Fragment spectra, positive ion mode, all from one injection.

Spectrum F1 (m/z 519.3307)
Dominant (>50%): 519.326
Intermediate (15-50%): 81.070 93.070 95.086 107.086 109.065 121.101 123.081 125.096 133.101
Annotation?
Low-mass fragments fit 123.081 C8H11O+, 109.065 C7H9O+, 107.086 C8H11+, 95.086 C7H11+, 93.070 C7H9+, 81.070 C6H9+. No formula scored well. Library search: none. RT 5.3 min.

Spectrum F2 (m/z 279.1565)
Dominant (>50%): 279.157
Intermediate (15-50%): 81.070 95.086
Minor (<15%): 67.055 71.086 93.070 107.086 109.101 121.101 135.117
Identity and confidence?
Ion formula probably C14H24NaO4+. RT 5.3 min.
Peaks: 67.055: C5H7+ | 71.086: C5H11+ | 81.070: C6H9+ | 93.070: C7H9+ | 95.086: C7H11+ | 107.086: C8H11+ | 109.101: C8H13+ | 135.117: C10H15+ | 279.157: C14H24NaO4+ (precursor)

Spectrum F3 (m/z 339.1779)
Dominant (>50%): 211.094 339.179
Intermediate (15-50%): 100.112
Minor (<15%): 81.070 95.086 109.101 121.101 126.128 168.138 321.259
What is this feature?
Low-mass fragments fit 168.138 C10H18NO+, 126.128 C8H16N+, 109.101 C8H13+, 100.112 C6H14N+, 95.086 C7H11+, 81.070 C6H9+. No formula scored well. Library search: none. RT 5.3 min.

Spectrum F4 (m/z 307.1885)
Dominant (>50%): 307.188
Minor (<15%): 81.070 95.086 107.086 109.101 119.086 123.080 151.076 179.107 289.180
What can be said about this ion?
Ion formula probably C16H28NaO4+. The call may need more than this one scan. RT 5.3 min.
Peaks: 81.070: C6H9+ | 95.086: C7H11+ | 107.086: C8H11+ | 109.101: C8H13+ | 119.086: C9H11+ | 123.080: C8H11O+ | 151.076: C9H11O2+ | 179.107: C11H15O2+ | 307.188: C16H28NaO4+ (precursor)

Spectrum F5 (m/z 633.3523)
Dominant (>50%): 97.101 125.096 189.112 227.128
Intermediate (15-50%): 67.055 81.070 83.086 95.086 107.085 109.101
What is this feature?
Low-mass fragments fit 109.101 C8H13+, 107.085 C8H11+, 97.101 C7H13+, 95.086 C7H11+, 83.086 C6H11+, 81.070 C6H9+, 67.055 C5H7+. Ranked ion formulas (unconfirmed): C37H49N2O7+ (96% of fragment height). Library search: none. RT 5.3 min.

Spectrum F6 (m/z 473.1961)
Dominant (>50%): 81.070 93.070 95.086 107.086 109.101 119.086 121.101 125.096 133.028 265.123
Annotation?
Ranked ion formulas (unconfirmed): C29H29O6+ (100% of fragment height). If C29H29O6+: fragments: 265.123 C18H17O2+, 133.028 C8H5O2+, 119.086 C9H11+, 109.101 C8H13+, 107.086 C8H11+, 95.086 C7H11+, 93.070 C7H9+, 81.070 C6H9+. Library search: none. RT 5.3 min.

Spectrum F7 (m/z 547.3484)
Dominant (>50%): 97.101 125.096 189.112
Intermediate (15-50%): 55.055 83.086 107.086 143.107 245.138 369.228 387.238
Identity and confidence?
C28H51O10+; most likely C28H50O10 as [M+H]+. No structure assigned. RT 5.3 min.
Peaks: 55.055: C4H7+ | 83.086: C6H11+ | 97.101: C7H13+ | 107.086: C8H11+ | 143.107: C8H15O2+ | 189.112: C9H17O4+ | 245.138: C12H21O5+ | 369.228: C20H33O6+ | 387.238: C20H35O7+

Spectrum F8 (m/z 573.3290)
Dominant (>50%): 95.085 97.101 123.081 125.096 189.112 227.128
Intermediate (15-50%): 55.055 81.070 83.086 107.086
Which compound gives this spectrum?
Low-mass fragments fit 123.081 C8H11O+, 107.086 C8H11+, 97.101 C7H13+, 95.085 C7H11+, 83.086 C6H11+, 81.070 C6H9+, 55.055 C4H7+. Ranked ion formulas (unconfirmed): C29H49O11+ (100% of fragment height). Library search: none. RT 5.3 min.

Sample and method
Organism or sample type: Homo sapiens
Acquired on: Q Exactive
Preparation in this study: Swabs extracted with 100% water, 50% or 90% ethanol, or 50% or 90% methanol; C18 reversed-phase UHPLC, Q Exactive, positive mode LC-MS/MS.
Swab type: S3
Material: feces
Method: C18 RP-UHPLC Q Exactive positive
Extract: 90% methanol
Project: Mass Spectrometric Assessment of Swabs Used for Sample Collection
Tags: Swab, metabolomics, GNPS, feces
